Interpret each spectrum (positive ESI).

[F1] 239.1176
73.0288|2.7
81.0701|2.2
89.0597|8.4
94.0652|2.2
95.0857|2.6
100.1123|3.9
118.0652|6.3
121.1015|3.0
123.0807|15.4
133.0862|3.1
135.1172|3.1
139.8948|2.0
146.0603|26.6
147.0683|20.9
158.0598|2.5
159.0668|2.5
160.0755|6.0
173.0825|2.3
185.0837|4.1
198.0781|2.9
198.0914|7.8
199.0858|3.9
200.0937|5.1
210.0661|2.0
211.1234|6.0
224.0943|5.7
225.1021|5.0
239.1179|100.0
Ion formula probably C15H15N2O+. This scan alone may not settle the call. Elutes at 446 s.
Annotated peaks: m/z 81.0701 C6H9+; m/z 94.0652 C6H8N+; m/z 95.0857 C7H11+; m/z 118.0652 C8H8N+; m/z 123.0807 C8H11O+; m/z 146.0603 C9H8NO+; m/z 147.0683 C9H9NO+•; m/z 158.0598 C10H8NO+; m/z 160.0755 C10H10NO+; m/z 185.0837 C12H11NO+•; m/z 198.0781 C12H10N2O+•; m/z 198.0914 C13H12NO+; m/z 211.1234 C14H15N2+; m/z 224.0943 C14H12N2O+•; m/z 225.1021 C14H13N2O+; m/z 239.1179 precursor

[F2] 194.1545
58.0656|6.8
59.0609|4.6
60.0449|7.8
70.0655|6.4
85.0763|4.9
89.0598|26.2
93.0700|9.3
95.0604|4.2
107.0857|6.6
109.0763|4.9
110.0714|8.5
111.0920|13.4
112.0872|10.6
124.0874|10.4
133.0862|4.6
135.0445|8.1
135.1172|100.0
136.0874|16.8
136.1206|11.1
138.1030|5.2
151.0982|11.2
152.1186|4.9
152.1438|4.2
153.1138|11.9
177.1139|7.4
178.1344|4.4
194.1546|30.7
Ion formula probably C12H20NO+. The call may need more than this one scan. Elutes at 447 s.

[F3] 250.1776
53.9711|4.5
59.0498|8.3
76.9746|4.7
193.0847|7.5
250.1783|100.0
The ion is C13H25NNaO2+. This scan alone may not settle the call. Elutes at 447 s.

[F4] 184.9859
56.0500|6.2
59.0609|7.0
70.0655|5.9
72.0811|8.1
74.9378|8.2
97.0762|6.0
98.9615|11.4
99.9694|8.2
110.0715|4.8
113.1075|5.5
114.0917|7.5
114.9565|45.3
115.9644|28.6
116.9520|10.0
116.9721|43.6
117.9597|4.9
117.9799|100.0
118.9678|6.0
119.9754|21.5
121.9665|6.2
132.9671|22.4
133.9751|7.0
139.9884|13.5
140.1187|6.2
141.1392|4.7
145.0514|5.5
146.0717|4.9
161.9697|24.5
Likely inorganic or metal-containing ion. This scan alone may not settle the call. Elutes at 448 s.

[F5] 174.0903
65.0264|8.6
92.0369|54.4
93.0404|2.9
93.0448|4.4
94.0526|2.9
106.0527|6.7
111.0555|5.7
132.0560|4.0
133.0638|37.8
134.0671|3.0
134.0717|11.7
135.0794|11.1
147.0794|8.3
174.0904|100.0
Mass differences fit HCN to 147.0794. Small ions: 134.0717 C7H8N3+, 132.0560 C7H6N3+. Elutes at 449 s.

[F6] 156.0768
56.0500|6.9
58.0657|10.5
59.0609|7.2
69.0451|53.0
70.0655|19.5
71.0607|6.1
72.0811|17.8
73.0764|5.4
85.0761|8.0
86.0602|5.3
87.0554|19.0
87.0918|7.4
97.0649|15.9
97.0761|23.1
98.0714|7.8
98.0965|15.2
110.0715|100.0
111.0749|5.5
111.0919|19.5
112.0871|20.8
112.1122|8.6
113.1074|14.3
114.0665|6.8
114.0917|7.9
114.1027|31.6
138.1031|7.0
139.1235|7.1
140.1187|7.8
[M+H]+ of C6H9N3O2; best candidate, uncertain: histidine, NC(Cc1c[nH]cn1)C(=O)O. Elutes at 450 s.
Annotated peaks: m/z 56.0500 C3H6N+; m/z 58.0657 C3H8N+; m/z 59.0609 C2H7N2+; m/z 69.0451 C3H5N2+; m/z 70.0655 C4H8N+; m/z 71.0607 C3H7N2+; m/z 72.0811 C4H10N+; m/z 73.0764 C3H9N2+; m/z 85.0761 C4H9N2+; m/z 86.0602 C4H8NO+; m/z 87.0554 C3H7N2O+; m/z 97.0761 C5H9N2+; m/z 98.0714 C4H8N3+; m/z 110.0715 C5H8N3+; m/z 112.0871 C5H10N3+; m/z 114.0665 C4H8N3O+
Candidates for C6H9N3O2 [M+H]+, with the chance of each: histidine, NC(Cc1c[nH]cn1)C(=O)O: 62%; none of these: 38%

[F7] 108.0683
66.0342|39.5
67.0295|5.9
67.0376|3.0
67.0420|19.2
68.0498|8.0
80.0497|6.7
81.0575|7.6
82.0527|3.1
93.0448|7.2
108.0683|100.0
Mass differences fit HCN to 81.0575. Small ions: 93.0448 C5H5N2+, 80.0497 C5H6N+, 68.0498 C4H6N+, 67.0295 C3H3N2+, 66.0342 C4H4N+. Elutes at 453 s.

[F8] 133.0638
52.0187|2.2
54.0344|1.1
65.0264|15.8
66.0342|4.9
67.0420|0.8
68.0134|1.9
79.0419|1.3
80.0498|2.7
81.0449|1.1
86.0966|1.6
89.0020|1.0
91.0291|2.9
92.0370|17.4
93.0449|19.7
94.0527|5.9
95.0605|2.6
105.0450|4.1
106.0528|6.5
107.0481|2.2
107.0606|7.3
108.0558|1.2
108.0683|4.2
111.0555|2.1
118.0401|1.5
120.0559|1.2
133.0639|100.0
Mass differences fit HCN to 106.0528. Small ions: 120.0559 C6H6N3+, 118.0401 C6H4N3+, 105.0450 C6H5N2+, 93.0449 C5H5N2+, 91.0291 C5H3N2+, 86.0966 C5H12N+, 66.0342 C4H4N+. Elutes at 455 s.

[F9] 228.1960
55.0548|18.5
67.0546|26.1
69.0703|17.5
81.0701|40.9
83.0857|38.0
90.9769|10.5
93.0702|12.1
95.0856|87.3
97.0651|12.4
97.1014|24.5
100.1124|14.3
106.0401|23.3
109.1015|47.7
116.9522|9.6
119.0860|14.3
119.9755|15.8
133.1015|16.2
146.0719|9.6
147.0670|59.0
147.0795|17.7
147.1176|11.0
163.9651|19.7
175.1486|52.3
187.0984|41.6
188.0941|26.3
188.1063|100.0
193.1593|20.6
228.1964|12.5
Likely formula C13H25NO2 ([M+H]+, ion C13H26NO2+). Elutes at 455 s.
Annotated peaks: m/z 55.0548 C4H7+; m/z 67.0546 C5H7+; m/z 69.0703 C5H9+; m/z 81.0701 C6H9+; m/z 83.0857 C6H11+; m/z 93.0702 C7H9+; m/z 95.0856 C7H11+; m/z 97.0651 C6H9O+; m/z 97.1014 C7H13+; m/z 100.1124 C6H14N+; m/z 109.1015 C8H13+; m/z 119.0860 C9H11+; m/z 133.1015 C10H13+; m/z 147.1176 C11H15+; m/z 175.1486 C13H19+; m/z 193.1593 C13H21O+; m/z 228.1964 precursor
Candidates for C13H25NO2 [M+H]+, with the chance of each: 13-aminotridec-8-enoic acid, NCCCCC=CCCCCCCC(=O)O: 48%; none of these: 52%

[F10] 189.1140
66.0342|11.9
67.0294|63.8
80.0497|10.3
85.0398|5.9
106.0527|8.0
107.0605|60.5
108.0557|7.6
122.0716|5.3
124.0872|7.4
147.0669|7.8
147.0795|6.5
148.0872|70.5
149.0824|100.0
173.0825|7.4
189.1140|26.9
Ion formula probably C10H13N4+. Elutes at 457 s.
Annotated peaks: m/z 66.0342 C4H4N+; m/z 67.0294 C3H3N2+; m/z 80.0497 C5H6N+; m/z 107.0605 C6H7N2+; m/z 108.0557 C5H6N3+; m/z 122.0716 C6H8N3+; m/z 124.0872 C6H10N3+; m/z 147.0669 C7H7N4+; m/z 148.0872 C8H10N3+; m/z 149.0824 C7H9N4+; m/z 173.0825 C9H9N4+; m/z 189.1140 precursor

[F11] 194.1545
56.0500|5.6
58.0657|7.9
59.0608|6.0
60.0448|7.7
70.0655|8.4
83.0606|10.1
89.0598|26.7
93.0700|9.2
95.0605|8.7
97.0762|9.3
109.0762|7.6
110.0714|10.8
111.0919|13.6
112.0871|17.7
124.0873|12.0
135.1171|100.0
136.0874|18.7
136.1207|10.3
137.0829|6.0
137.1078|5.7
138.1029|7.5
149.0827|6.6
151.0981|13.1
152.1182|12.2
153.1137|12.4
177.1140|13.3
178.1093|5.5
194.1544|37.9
Ion formula probably C12H20NO+. The call may need more than this one scan. Elutes at 458 s.

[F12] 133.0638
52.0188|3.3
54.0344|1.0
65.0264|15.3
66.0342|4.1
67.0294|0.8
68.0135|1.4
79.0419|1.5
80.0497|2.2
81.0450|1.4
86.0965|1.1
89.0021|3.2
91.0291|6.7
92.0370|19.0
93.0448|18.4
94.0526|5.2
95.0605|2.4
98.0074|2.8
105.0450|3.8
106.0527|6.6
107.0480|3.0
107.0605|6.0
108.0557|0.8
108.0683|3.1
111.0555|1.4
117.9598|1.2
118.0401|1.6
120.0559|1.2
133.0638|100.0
Mass differences fit HCN to 106.0527. Small ions: 120.0559 C6H6N3+, 118.0401 C6H4N3+, 105.0450 C6H5N2+, 93.0448 C5H5N2+, 91.0291 C5H3N2+, 86.0965 C5H12N+, 66.0342 C4H4N+. Elutes at 465 s.

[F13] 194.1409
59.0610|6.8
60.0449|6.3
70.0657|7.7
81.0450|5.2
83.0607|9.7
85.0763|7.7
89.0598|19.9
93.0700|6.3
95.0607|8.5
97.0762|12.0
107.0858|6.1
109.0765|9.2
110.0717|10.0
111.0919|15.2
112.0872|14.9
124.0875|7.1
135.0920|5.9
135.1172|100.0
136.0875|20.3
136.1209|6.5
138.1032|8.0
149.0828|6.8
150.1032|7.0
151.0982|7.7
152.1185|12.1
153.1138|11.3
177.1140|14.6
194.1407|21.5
Ion formula probably C9H16N5+. This ion alone may not settle the call. Elutes at 467 s.

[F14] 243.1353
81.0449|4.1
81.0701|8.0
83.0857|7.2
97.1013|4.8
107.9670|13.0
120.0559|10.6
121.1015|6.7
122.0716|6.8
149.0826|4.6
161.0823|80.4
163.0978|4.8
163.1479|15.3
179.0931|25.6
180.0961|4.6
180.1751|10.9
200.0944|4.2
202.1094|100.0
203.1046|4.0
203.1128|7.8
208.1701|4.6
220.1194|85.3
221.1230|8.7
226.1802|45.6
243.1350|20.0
The ion is C12H15N6+. This ion alone may not settle the call. Elutes at 468 s.

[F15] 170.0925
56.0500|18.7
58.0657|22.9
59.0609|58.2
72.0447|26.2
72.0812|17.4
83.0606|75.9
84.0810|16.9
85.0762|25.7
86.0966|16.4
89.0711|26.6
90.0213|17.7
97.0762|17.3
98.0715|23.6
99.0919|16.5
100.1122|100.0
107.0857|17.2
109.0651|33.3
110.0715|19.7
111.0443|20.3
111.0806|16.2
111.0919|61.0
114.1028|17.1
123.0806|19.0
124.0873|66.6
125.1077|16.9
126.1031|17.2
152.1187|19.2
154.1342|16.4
Likely formula C7H11N3O2 ([M+H]+, ion C7H12N3O2+). Elutes at 468 s.
Annotated peaks: m/z 56.0500 C3H6N+; m/z 58.0657 C3H8N+; m/z 59.0609 C2H7N2+; m/z 72.0447 C3H6NO+; m/z 72.0812 C4H10N+; m/z 83.0606 C4H7N2+; m/z 84.0810 C5H10N+; m/z 85.0762 C4H9N2+; m/z 86.0966 C5H12N+; m/z 89.0711 C3H9N2O+; m/z 97.0762 C5H9N2+; m/z 98.0715 C4H8N3+; m/z 99.0919 C5H11N2+; m/z 110.0715 C5H8N3+; m/z 111.0443 C6H7O2+; m/z 111.0919 C6H11N2+; m/z 114.1028 C5H12N3+; m/z 124.0873 C6H10N3+; m/z 126.1031 C6H12N3+
Candidates, with the chance of each: 1-Methyl-L-histidine, Cn1cnc(CC(N)C(=O)O)c1 as [M+H]+: 6%; 3-methylhistidine, C[n+]1c[nH]cc1CC(N)C(=O)O as [M+H]+: 6%; 2-(1H-imidazol-5-ylmethylamino)propanoic acid, CC(NCc1cnc[nH]1)C(=O)O as [M+H]+: 4%; none of these: 84%

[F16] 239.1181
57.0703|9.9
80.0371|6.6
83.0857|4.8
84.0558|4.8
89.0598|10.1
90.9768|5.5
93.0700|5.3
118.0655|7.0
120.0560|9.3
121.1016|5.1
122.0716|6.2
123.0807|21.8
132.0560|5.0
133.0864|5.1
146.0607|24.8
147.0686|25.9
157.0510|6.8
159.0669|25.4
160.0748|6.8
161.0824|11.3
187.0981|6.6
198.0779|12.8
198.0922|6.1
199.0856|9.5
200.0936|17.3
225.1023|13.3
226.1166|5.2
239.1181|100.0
Ion formula probably C15H15N2O+. This scan alone may not settle the call. Elutes at 468 s.

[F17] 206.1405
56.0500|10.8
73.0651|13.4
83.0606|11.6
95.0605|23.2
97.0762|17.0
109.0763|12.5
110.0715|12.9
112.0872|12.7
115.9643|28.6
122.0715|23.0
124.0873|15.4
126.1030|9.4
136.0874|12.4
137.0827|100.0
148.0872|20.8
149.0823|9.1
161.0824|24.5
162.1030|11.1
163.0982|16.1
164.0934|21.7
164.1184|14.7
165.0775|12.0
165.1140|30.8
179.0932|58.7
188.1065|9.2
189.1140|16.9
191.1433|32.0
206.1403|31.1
Ion formula probably C10H16N5+. Elutes at 469 s.
Annotated peaks: m/z 56.0500 C3H6N+; m/z 83.0606 C4H7N2+; m/z 95.0605 C5H7N2+; m/z 97.0762 C5H9N2+; m/z 109.0763 C6H9N2+; m/z 110.0715 C5H8N3+; m/z 112.0872 C5H10N3+; m/z 122.0715 C6H8N3+; m/z 124.0873 C6H10N3+; m/z 126.1030 C6H12N3+; m/z 136.0874 C7H10N3+; m/z 137.0827 C6H9N4+; m/z 148.0872 C8H10N3+; m/z 149.0823 C7H9N4+; m/z 161.0824 C8H9N4+; m/z 162.1030 C9H12N3+; m/z 163.0982 C8H11N4+; m/z 164.0934 C7H10N5+; m/z 164.1184 C9H14N3+; m/z 165.1140 C8H13N4+; m/z 189.1140 C10H13N4+; m/z 206.1403 precursor

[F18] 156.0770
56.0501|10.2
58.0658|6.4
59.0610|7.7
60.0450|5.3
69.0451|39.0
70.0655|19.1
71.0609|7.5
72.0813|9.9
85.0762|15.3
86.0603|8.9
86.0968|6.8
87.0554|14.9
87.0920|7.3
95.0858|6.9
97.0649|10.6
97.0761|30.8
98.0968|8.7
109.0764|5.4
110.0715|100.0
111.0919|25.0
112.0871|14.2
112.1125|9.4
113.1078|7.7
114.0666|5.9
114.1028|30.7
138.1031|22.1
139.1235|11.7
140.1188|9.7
[M+H]+ of C6H9N3O2; best candidate, uncertain: histidine, NC(Cc1c[nH]cn1)C(=O)O. Elutes at 469 s.
Annotated peaks: m/z 56.0501 C3H6N+; m/z 58.0658 C3H8N+; m/z 59.0610 C2H7N2+; m/z 60.0450 C2H6NO+; m/z 69.0451 C3H5N2+; m/z 70.0655 C4H8N+; m/z 71.0609 C3H7N2+; m/z 72.0813 C4H10N+; m/z 85.0762 C4H9N2+; m/z 86.0603 C4H8NO+; m/z 87.0554 C3H7N2O+; m/z 97.0761 C5H9N2+; m/z 110.0715 C5H8N3+; m/z 112.0871 C5H10N3+; m/z 114.0666 C4H8N3O+
Candidates for C6H9N3O2 [M+H]+, with the chance of each: histidine, NC(Cc1c[nH]cn1)C(=O)O: 62%; none of these: 38%

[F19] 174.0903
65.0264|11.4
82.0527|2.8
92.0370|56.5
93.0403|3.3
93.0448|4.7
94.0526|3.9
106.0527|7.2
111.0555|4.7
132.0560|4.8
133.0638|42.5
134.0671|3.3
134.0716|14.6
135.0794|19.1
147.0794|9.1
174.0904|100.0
Mass differences fit HCN to 147.0794. Small ions: 134.0716 C7H8N3+, 132.0560 C7H6N3+. Elutes at 470 s.

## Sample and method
Sample origin: Homo sapiens
Acquired on: Q Exactive
Preparation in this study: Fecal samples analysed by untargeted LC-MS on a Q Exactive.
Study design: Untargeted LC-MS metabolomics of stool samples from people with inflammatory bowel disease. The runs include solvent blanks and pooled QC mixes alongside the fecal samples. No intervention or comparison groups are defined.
Clinical group: inflammatory bowel disease
Material: feces
Title: IBD Stool Samples Metabolomics
